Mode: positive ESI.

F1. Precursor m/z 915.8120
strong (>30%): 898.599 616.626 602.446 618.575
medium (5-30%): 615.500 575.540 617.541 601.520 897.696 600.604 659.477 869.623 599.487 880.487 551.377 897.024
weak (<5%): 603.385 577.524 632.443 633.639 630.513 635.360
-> Best ion formula, uncertain: C57H107N2O6+. Another ion of the same compound would help confirm this. Eluted at 1626 s.

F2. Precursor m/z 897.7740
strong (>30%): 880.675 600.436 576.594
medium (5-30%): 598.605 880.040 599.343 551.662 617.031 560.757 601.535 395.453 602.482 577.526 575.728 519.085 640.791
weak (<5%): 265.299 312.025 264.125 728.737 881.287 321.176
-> Composition C57H102NO6+; not identified further. The selected precursor is its M+1 isotope peak. Eluted at 1628 s.

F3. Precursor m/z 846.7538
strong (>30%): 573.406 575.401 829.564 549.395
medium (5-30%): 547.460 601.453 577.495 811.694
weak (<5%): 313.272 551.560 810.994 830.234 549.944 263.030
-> Best ion formula, uncertain: C53H100NO6+. Some main peaks are unassigned, so the spectrum may be mixed. Eluted at 1631 s.

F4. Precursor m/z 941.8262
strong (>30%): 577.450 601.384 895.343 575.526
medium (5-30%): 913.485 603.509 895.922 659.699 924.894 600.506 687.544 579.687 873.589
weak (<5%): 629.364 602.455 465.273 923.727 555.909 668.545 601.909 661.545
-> Best ion formula, uncertain: C59H109N2O6+. Another ion of the same compound would help confirm this. Some main peaks are unassigned, so the spectrum may be mixed. Eluted at 1655 s.

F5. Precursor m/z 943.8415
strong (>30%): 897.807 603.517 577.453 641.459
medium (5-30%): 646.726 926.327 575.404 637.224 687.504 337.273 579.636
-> Best ion formula, uncertain: C59H111N2O6+. Another ion of the same compound would help confirm this. Eluted at 1684 s.

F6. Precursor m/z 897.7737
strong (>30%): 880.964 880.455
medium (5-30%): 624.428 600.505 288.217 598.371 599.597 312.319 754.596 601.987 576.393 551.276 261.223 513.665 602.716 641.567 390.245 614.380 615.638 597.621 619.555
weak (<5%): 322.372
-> Best ion formula, uncertain: C59H102NaO4+. Another ion of the same compound would help confirm this. Some main peaks are unassigned, so the spectrum may be mixed. Eluted at 1696 s.

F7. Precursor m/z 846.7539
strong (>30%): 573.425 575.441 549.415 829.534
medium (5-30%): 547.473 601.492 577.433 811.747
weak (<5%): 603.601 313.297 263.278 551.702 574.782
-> Fragments: 549.415 C33H57O6+, 547.473 C35H63O4+. Best ion formula, uncertain: C53H100NO6+. Some main peaks are unassigned, so the spectrum may be mixed. Eluted at 1699 s.

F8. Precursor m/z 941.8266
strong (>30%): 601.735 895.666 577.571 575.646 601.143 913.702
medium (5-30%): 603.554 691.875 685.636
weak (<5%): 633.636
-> Best ion formula, uncertain: C59H109N2O6+. Another ion of the same compound would help confirm this. Eluted at 1722 s.

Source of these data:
Sample origin: Mus musculus
Acquired on: LTQ-FT Thermo Scientific
Study design: Lipid droplets were isolated from hepatocytes of mice that were fed normal chow, fasted, or fed a high-fat diet. Lipidomic profiles of triacylglycerols and phospholipids were compared to see how nutritional stress changes the lipid droplet lipidome.
Sample: method: phospholipid positive mode LC-MS, FT-ICR; genotype: wild type; material: hepatocyte lipid droplets; treatment: fasted, normal chow diet
Title: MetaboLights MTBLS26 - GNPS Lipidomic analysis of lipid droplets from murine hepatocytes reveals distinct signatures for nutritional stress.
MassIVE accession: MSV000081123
